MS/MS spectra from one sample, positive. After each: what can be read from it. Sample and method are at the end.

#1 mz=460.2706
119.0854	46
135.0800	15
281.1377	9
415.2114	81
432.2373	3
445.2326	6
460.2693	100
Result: Best ion formula, uncertain: C26H38NO6+. Observed at 0.5 min.
Peak formulas, by exact mass: 460.2693 C26H38NO6+ (precursor) | 415.2114 C24H31O6+ loss of C2H7N | 281.1377 C15H21O5+ | 135.0800 C9H11O+ | 119.0854 C9H11+

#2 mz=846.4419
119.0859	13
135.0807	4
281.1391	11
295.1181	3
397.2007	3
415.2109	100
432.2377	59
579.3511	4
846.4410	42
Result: Best ion formula, uncertain: C48H64NO12+. This ion alone may not settle the call. Observed at 0.6 min.
Peak formulas, by exact mass: 846.4410 C48H64NO12+ (precursor) | 432.2377 C24H34NO6+ | 415.2109 C24H31O6+ | 281.1391 C15H21O5+ | 135.0807 C9H11O+ | 119.0859 C9H11+

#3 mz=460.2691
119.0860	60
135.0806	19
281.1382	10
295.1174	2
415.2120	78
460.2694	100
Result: Best ion formula, uncertain: C26H38NO6+. Observed at 0.7 min.
Peak formulas, by exact mass: 460.2694 C26H38NO6+ (precursor) | 415.2120 C24H31O6+ loss of C2H7N | 281.1382 C15H21O5+ | 135.0806 C9H11O+ | 119.0860 C9H11+

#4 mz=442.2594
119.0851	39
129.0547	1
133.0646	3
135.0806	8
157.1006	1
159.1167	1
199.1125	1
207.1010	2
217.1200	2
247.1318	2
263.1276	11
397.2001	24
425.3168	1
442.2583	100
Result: Best ion formula, uncertain: C26H36NO5+. Observed at 0.9 min.
Peak formulas, by exact mass: 442.2583 C26H36NO5+ (precursor) | 397.2001 C24H29O5+ loss of C2H7N | 263.1276 C15H19O4+ | 247.1318 C15H19O3+ | 207.1010 C12H15O3+ | 135.0806 C9H11O+ | 133.0646 C9H9O+ | 119.0851 C9H11+

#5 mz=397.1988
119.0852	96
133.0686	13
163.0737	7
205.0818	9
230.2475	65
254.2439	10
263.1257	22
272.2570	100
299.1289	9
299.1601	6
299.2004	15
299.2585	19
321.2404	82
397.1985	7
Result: Best ion formula, uncertain: C24H29O5+. A better scan would help confirm this. Some main peaks are unassigned, so the spectrum may be mixed. Observed at 1.0 min.

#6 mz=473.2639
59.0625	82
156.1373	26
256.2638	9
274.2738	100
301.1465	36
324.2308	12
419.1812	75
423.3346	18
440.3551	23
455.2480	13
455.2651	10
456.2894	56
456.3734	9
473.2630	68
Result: Best ion formula, uncertain: C22H43NaO7P+. This ion alone may not settle the call. Some main peaks are unassigned, so the spectrum may be mixed. Observed at 1.2 min.

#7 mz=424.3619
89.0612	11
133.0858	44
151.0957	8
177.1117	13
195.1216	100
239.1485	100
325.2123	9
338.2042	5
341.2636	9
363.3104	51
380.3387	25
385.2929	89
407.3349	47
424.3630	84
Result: Tentatively Laureth-5, CCCCCCCCCCCCOCCOCCOCCOCCOCCO or a related isomer (C22H46O6, [M+NH4]+). A better scan would help confirm this. Observed at 1.8 min.
Chance of each structure for C22H46O6 [M+NH4]+: Laureth-5, CCCCCCCCCCCCOCCOCCOCCOCCOCCO 0.59 | none of these 0.41
Peak formulas, by exact mass: 424.3630 C22H50NO6+ (precursor) | 407.3349 C22H47O6+ loss of NH3 | 363.3104 C20H43O5+ loss of C2H7NO | 239.1485 C10H23O6+ | 195.1216 C8H19O5+ | 151.0957 C6H15O4+

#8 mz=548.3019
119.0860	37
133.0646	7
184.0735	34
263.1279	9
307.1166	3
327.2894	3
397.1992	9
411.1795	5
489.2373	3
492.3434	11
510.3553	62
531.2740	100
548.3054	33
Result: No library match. Formula: undetermined. Losses from the precursor: NH3 to 531.2740. By mass alone: 119.0860 C9H11+. Observed at 2.1 min.

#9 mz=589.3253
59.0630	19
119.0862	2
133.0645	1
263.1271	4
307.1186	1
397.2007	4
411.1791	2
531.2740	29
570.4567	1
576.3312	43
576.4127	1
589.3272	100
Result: Best ion formula, uncertain: C35H45N2O6+. This ion alone may not settle the call. Observed at 2.1 min.

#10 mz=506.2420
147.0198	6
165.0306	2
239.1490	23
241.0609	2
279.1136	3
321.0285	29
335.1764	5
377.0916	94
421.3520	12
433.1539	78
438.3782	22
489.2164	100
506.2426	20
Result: Ion C23H42NO7P2+, likely [M+NH4]+ of C23H38O7P2; structure open. Observed at 2.1 min.
Chance of each structure for C23H38O7P2 [M+NH4]+: CC(C)(C)c1cc(C(C)(C)C)c(OP2OCC3(CO2)COP(=O)(O)OC3)c(C(C)(C)C)c1 (in silico) 0.18 | none of these 0.82
Peak formulas, by exact mass: 506.2426 C23H42NO7P2+ (precursor) | 489.2164 C23H39O7P2+ loss of NH3 | 433.1539 C19H31O7P2+ loss of C4H11N | 377.0916 C15H23O7P2+ | 321.0285 C11H15O7P2+ | 147.0198 C5H8O3P+

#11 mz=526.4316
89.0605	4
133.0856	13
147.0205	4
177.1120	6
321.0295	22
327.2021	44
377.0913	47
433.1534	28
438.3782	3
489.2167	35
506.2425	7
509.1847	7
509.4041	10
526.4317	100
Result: Ion C27H60NO8+, likely [M+NH4]+ of C27H56O8; structure open. Observed at 2.1 min.

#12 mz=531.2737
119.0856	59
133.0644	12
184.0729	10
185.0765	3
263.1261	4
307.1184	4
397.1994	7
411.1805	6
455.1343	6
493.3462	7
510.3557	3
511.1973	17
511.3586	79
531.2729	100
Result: Best ion formula, uncertain: C33H39O6+. This ion alone may not settle the call. Observed at 2.2 min.

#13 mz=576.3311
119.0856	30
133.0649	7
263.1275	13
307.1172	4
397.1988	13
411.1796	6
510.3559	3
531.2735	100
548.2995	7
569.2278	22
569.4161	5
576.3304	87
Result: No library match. Tentative formulas, best first: C35H46NO6+ 0.15; C28H51NO9P+ 0.11. Losses from the precursor: C2H7N to 531.2735. By mass alone: 119.0856 C9H11+. Observed at 2.2 min.

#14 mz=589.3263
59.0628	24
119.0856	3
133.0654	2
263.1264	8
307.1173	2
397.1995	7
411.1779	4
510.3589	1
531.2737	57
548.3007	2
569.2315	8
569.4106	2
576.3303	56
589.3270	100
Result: Best ion formula, uncertain: C35H45N2O6+. This ion alone may not settle the call. Observed at 2.2 min.

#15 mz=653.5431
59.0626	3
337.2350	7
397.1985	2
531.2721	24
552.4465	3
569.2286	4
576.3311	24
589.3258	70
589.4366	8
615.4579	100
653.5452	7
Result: Best ion formula, uncertain: C38H73N2O6+. This ion alone may not settle the call. Some main peaks are unassigned, so the spectrum may be mixed. Observed at 2.2 min.

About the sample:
Source: Homo sapiens
Material: plasma
Data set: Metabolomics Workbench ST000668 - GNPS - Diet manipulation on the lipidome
